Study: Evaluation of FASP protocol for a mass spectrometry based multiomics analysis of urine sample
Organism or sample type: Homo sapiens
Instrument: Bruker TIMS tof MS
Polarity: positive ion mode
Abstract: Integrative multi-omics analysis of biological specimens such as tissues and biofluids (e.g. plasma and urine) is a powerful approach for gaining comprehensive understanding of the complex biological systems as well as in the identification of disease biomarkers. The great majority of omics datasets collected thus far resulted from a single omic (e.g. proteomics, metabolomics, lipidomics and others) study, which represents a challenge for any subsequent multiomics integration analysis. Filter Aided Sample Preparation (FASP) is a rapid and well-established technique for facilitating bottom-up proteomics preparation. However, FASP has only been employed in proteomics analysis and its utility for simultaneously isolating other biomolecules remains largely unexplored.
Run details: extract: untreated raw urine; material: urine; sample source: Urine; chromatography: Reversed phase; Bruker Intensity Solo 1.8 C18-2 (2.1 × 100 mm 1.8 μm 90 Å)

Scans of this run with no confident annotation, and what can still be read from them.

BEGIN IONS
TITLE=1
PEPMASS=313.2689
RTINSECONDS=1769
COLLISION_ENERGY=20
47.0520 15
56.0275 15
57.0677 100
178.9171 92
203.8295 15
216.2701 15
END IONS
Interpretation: Best ion formula, uncertain: C19H37O3+. A better scan would help confirm this. Much of the strong signal is not assigned to this ion.

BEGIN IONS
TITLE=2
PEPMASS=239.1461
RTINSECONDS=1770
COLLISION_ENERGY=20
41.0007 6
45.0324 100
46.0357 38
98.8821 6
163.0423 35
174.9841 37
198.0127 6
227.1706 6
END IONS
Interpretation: Ion formula C10H23O6+; adduct and structure open. A better scan would help confirm this. Much of the strong signal is not assigned to this ion.

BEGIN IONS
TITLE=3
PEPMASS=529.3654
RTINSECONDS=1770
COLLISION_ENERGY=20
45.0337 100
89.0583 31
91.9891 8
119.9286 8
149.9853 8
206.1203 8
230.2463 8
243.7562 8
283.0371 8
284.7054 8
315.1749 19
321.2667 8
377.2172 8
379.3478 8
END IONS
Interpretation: Fragments with one fitting formula: 89.0583 C4H9O2+, 45.0337 C2H5O+.

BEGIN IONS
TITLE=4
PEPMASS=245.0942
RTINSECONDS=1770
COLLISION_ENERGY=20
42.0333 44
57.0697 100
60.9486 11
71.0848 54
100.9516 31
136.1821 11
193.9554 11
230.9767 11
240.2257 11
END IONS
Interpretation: Fragments with one fitting formula: 71.0848 C5H11+, 57.0697 C4H9+, 42.0333 C2H4N+. Formula candidates: C10H17N2O3S+, score 0.14.

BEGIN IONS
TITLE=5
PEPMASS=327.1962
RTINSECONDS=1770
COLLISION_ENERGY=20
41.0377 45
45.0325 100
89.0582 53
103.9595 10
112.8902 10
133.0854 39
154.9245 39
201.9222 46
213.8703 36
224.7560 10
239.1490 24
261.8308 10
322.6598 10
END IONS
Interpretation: Fragments with one fitting formula: 89.0582 C4H9O2+, 45.0325 C2H5O+, 41.0377 C3H5+.

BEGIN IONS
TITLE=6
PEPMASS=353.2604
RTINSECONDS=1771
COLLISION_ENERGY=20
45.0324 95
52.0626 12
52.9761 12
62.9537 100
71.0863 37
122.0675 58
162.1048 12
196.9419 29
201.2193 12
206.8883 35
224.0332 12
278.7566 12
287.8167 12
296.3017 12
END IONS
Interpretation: Fragments with one fitting formula: 71.0863 C5H11+, 45.0324 C2H5O+.

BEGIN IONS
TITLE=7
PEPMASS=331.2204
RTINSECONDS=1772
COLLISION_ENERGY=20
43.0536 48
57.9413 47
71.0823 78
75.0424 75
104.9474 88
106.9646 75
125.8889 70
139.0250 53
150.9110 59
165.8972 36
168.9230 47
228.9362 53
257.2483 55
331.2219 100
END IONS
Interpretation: Fragments with one fitting formula: 75.0424 C3H7O2+, 43.0536 C3H7+.

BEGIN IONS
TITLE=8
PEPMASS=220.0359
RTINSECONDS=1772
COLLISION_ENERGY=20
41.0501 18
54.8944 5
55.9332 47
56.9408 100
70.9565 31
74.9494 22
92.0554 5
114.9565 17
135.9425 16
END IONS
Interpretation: Reads as inorganic or metal-containing ion.

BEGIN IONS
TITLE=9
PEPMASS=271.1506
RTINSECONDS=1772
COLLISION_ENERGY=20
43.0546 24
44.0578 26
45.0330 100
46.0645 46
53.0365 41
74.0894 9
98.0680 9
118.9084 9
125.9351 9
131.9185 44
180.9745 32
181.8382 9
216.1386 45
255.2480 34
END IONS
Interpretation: Fragments with one fitting formula: 46.0645 C2H8N+, 45.0330 C2H5O+, 43.0546 C3H7+.

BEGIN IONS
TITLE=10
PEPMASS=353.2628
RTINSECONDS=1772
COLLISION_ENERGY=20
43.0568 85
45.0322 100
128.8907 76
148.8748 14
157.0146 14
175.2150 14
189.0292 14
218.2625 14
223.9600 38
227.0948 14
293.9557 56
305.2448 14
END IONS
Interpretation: Best ion formula, uncertain: C21H37O4+. Another ion of the same compound would help confirm this. Much of the strong signal is not assigned to this ion.

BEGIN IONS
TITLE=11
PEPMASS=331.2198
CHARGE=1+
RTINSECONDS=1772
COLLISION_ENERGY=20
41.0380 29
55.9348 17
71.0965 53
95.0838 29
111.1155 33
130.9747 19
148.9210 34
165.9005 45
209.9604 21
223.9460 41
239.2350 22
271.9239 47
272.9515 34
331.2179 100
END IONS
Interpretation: Fragments with one fitting formula: 111.1155 C8H15+, 41.0380 C3H5+.

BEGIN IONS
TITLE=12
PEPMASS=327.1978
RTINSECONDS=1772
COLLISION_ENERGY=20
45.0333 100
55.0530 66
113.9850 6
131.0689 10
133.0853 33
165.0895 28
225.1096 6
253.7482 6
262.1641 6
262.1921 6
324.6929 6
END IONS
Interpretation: Fragments with one fitting formula: 55.0530 C4H7+, 45.0333 C2H5O+. Formula candidates: C14H31O8+, score 0.49.

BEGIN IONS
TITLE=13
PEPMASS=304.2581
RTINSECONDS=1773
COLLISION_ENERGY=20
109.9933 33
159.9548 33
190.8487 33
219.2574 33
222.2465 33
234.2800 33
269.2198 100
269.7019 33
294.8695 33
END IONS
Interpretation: Best ion formula, uncertain: C18H35NNaO+. Another ion of the same compound would help confirm this. The spectrum may be mixed.

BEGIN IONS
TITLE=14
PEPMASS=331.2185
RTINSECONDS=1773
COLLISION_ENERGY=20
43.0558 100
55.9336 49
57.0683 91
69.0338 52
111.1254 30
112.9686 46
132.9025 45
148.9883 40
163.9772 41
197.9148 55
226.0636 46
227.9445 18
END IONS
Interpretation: Fragments with one fitting formula: 57.0683 C4H9+, 43.0558 C3H7+.

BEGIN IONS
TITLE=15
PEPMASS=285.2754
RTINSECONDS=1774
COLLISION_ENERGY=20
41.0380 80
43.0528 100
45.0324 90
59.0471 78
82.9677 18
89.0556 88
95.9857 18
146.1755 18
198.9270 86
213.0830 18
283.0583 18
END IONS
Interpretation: Fragments with one fitting formula: 59.0471 C3H7O+, 45.0324 C2H5O+, 43.0528 C3H7+, 41.0380 C3H5+. The spectrum may be mixed.

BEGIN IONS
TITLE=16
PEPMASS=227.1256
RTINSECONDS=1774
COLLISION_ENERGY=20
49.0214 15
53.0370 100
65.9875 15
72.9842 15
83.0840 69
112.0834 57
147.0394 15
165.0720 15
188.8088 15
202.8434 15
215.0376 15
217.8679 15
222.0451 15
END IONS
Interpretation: Best ion formula, uncertain: C12H19O4+. A better scan would help confirm this. Much of the strong signal is not assigned to this ion.

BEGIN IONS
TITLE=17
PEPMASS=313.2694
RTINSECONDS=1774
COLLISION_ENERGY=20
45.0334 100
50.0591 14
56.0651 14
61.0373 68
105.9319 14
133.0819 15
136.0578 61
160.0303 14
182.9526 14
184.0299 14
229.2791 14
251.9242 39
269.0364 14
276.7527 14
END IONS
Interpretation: Best ion formula, uncertain: C19H37O3+. A better scan would help confirm this. Much of the strong signal is not assigned to this ion.

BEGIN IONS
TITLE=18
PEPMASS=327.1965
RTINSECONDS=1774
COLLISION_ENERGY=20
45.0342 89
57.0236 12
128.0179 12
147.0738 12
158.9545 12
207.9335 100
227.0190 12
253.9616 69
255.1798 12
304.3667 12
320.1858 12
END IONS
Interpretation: Fragments with one fitting formula: 147.0738 C5H11N2O3+, 45.0342 C2H5O+.

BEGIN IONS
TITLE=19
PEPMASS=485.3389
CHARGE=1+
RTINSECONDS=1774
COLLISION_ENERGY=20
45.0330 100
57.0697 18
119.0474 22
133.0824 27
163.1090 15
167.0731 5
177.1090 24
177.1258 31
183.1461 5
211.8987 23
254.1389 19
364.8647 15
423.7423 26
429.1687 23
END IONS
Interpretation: Fragments with one fitting formula: 57.0697 C4H9+, 45.0330 C2H5O+.

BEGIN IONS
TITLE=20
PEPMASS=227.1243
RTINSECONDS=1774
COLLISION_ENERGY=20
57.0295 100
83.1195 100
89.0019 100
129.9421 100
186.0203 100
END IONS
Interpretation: Best ion formula, uncertain: C12H19O4+. A better scan would help confirm this. Much of the strong signal is not assigned to this ion.

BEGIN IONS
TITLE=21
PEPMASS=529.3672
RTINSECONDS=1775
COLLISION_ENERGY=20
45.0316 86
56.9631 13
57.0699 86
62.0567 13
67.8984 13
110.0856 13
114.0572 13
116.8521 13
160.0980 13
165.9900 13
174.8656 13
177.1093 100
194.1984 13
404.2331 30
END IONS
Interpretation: Fragments with one fitting formula: 57.0699 C4H9+, 45.0316 C2H5O+.

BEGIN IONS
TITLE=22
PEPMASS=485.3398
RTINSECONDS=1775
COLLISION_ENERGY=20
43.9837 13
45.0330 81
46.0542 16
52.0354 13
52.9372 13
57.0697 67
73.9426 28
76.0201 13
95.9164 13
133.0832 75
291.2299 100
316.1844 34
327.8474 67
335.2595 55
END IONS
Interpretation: Fragments with one fitting formula: 57.0697 C4H9+, 45.0330 C2H5O+.

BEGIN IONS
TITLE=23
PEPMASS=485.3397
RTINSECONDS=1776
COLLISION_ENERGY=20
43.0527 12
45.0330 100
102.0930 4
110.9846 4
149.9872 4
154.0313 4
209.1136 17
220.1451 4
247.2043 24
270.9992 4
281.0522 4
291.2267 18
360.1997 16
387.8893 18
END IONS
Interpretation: Fragments with one fitting formula: 45.0330 C2H5O+, 43.0527 C3H7+.

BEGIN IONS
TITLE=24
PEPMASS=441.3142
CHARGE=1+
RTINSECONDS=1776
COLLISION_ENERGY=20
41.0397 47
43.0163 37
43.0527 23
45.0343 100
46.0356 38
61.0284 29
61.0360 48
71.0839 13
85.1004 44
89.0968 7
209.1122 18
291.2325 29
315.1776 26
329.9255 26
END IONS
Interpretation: Fragments with one fitting formula: 89.0968 C5H13O+, 85.1004 C6H13+, 71.0839 C5H11+, 61.0284 C2H5O2+, 45.0343 C2H5O+, 43.0527 C3H7+, 43.0163 C2H3O+, 41.0397 C3H5+.

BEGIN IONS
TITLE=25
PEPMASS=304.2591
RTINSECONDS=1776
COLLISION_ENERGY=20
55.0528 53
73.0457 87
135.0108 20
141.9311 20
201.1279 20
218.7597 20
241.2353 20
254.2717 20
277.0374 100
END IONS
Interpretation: Best ion formula, uncertain: C18H35NNaO+. Another ion of the same compound would help confirm this. Much of the strong signal is not assigned to this ion.

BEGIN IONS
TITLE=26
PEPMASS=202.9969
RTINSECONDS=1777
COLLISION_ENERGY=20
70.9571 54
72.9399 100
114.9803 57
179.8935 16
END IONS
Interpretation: Reads as inorganic or metal-containing ion.

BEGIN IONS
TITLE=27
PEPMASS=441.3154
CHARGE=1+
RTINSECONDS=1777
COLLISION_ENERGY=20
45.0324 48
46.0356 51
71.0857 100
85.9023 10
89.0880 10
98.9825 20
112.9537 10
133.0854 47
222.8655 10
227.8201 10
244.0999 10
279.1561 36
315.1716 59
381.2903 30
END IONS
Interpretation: Fragments with one fitting formula: 71.0857 C5H11+, 45.0324 C2H5O+.

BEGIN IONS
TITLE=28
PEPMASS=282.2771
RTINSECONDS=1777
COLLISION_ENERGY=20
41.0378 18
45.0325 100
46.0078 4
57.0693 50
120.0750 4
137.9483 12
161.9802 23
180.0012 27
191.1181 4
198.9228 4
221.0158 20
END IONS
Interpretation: Best ion formula, uncertain: C18H36NO+.
Peak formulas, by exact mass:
57.0693 C4H9+
45.0325 C2H5O+
41.0378 C3H5+

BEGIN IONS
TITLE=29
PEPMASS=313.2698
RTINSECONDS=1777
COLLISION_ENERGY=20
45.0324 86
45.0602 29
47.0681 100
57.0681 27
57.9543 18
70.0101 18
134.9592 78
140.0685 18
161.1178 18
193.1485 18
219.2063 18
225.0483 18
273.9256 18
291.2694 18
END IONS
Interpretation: Best ion formula, uncertain: C19H37O3+. A better scan would help confirm this. Much of the strong signal is not assigned to this ion.
